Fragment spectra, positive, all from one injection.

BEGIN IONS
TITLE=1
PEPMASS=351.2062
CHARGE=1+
351.206 11 precursor
301.883 4
256.735 5
208.133 28 C12H18NO2+
195.230 4
190.122 9 C12H16NO+
144.080 100 C10H10N+
143.954 4
88.050 4
70.065 5 C4H8N+
END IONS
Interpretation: Ion formula probably C22H27N2O2+. Estimated probability 0.74. Retention time: 2.8 min. CE 35.

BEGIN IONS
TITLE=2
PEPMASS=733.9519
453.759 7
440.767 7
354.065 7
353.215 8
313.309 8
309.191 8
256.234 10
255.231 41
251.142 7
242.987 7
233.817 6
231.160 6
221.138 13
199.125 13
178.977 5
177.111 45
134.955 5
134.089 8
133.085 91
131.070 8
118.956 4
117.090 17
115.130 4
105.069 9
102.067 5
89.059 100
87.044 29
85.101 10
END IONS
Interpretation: No formula scored well. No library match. The spectrum may be mixed. Retention time: 2.5 min. CE 35.

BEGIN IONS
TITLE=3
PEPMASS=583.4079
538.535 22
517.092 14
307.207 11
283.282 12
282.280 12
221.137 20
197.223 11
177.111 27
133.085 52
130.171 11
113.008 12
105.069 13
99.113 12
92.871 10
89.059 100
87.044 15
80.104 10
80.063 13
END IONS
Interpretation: No formula scored well. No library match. The spectrum may be mixed. Retention time: 2.5 min. CE 35.

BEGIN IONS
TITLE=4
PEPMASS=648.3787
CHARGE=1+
631.352 97 C28H55O15+ loss of NH3
594.321 20 C28H50O13+•
388.914 25
316.181 23 C23H24O+•
204.987 19
177.111 32 C8H17O4+
142.919 23
133.085 66 C6H13O3+
131.085 22 C10H11+
115.023 25
111.901 23
100.051 22
99.043 25 C5H7O2+
89.059 100 C4H9O2+
87.044 27 C4H7O2+
82.891 22
END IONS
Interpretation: C28H58NO15+; most likely C28H54O15 as [M+NH4]+. No structure assigned. This scan alone may not settle the call. Estimated probability 0.88. Retention time: 2.7 min. CE 35.
Possible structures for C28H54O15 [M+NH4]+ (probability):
OCCOCCOCCOCCOCCOCCOC1COC2C(OCCOCCOCCOCCOCCO)COC12 (in silico) 7%
O=C(O)CCCCC(=O)OCCOCCOCCOCCOCCOCCOCCOCCOCCOCCOCCO 4%
other 89%

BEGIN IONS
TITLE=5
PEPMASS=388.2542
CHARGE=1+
372.230 24
371.168 6
338.198 4
269.149 23
241.154 44
226.975 4
178.137 4
178.115 6
177.111 5 C8H17O4+
156.065 8 C7H10NO3+
146.118 7
146.081 6
134.089 15
133.848 4
133.085 24 C6H13O3+
128.070 100
90.063 14
89.059 41 C4H9O2+
86.096 13
66.093 5
END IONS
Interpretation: Ion formula probably C16H38NO9+. Another ion of the same compound would help confirm this. Estimated probability 0.61. Retention time: 2.6 min. CE 35.

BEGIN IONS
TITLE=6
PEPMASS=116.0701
116.070 18 precursor
107.040 6
93.937 6
74.096 7
74.081 6
70.065 100 C4H8N+ loss of CH2O2
69.050 7
END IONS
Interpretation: [M+H]+ of C5H9NO2; best candidate, uncertain: Proline, O=C(O)C1CCCN1. Likely class: Carboxylic acids and derivatives. Estimated probability 0.52. Retention time: 2.8 min. CE 35.
Possible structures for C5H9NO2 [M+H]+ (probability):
Proline, O=C(O)C1CCCN1 52%
other 48%

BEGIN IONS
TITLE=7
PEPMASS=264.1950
264.195 100 precursor
210.144 2
208.132 2 C12H18NO2+ loss of C4H8
194.117 8 C11H16NO2+ loss of C5H10
190.122 4 C12H16NO+ loss of C4H10O
176.106 24 C11H14NO+ loss of C5H12O
148.111 18 C10H14N+
142.135 2
134.096 3 C9H12N+
106.873 2
106.064 3 C7H8N+
93.057 3 C6H7N+•
END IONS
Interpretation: C16H26NO2+; most likely C16H25NO2 as [M+H]+. No structure assigned. Estimated probability 0.75. The spectrum may be mixed. Retention time: 2.7 min. CE 35.

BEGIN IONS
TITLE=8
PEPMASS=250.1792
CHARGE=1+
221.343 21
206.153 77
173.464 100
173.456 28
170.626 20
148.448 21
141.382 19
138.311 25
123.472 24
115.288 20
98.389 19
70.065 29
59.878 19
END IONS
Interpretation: Ion formula C15H24NO2+; adduct and structure open. This scan alone may not settle the call. Much of the strong signal is not assigned to this ion. Retention time: 2.8 min. CE 35.

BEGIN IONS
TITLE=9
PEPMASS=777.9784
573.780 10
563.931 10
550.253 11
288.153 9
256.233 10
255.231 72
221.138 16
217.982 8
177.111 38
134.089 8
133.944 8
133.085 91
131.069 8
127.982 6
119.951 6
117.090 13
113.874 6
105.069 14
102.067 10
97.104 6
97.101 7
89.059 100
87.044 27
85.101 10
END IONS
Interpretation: No formula scored well. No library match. The spectrum may be mixed. Retention time: 2.6 min. CE 35.

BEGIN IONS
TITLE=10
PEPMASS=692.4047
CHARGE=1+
675.377 67 C30H59O16+ loss of NH3
542.064 18
515.190 18
463.260 16
390.936 19
335.199 18 C23H27O2+
308.672 18
177.111 18 C8H17O4+
155.069 23 C8H11O3+
133.085 70 C6H13O3+
89.059 100 C4H9O2+
87.044 28 C4H7O2+
END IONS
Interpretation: C30H62NO16+; most likely C30H58O16 as [M+NH4]+. No structure assigned. Estimated probability 0.88. Retention time: 2.7 min. CE 35.
Possible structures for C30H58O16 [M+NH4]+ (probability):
O=C(O)CCCCC(=O)OCCOCCOCCOCCOCCOCCOCCOCCOCCOCCOCCOCCO 16%
O=C(CCCCC(=O)OCCOCCOCCOCCOCCOCCO)OCCOCCOCCOCCOCCOCCO (in silico) 7%
O=C(CCCCC(=O)OCCOCCOCCOCCOCCOCCOCCO)OCCOCCOCCOCCOCCO (in silico) 3%
other 74%

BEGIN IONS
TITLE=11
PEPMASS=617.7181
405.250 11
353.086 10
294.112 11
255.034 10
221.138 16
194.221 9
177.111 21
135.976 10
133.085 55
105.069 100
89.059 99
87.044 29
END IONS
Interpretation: No formula scored well. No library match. Retention time: 2.5 min. CE 35.

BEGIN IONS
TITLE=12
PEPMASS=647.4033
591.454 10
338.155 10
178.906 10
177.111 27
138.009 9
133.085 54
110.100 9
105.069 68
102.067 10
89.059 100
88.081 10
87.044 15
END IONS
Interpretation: No formula scored well. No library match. The spectrum may be mixed. Retention time: 2.6 min. CE 35.

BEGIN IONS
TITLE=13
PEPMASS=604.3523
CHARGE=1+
587.325 100 C26H51O14+ loss of NH3
220.205 29 C15H26N+
201.095 30
197.031 29 C8H7NO5+•
187.106 27
140.092 31
133.085 41 C6H13O3+
98.947 27
89.059 62 C4H9O2+
87.044 49 C4H7O2+
79.115 30
END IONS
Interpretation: Ion formula C26H54NO14+; adduct and structure open. This scan alone may not settle the call. Estimated probability 0.96. Retention time: 2.7 min. CE 35.

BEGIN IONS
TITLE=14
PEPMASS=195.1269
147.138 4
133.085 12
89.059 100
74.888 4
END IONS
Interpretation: No formula scored well. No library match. The spectrum may be mixed. Retention time: 2.7 min. CE 35.

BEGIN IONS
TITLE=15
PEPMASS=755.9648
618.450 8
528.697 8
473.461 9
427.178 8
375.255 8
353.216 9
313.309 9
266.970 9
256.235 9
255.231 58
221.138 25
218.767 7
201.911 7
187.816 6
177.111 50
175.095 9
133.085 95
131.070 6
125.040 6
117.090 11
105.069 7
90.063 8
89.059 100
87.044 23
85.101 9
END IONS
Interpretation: No formula scored well. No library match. The spectrum may be mixed. Retention time: 2.6 min. CE 35.

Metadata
Organism: Homo sapiens
Instrument: Obitrap ID-X Tribrid
Study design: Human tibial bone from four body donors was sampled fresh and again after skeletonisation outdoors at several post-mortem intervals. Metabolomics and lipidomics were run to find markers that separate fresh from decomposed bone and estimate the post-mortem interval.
Sample metadata: decomposition stage: Skeletonised; time: 790 days post-mortem; method: HILIC, positive ESI, metabolomics; material: tibial bone; clinical group: deceased body donor
Title: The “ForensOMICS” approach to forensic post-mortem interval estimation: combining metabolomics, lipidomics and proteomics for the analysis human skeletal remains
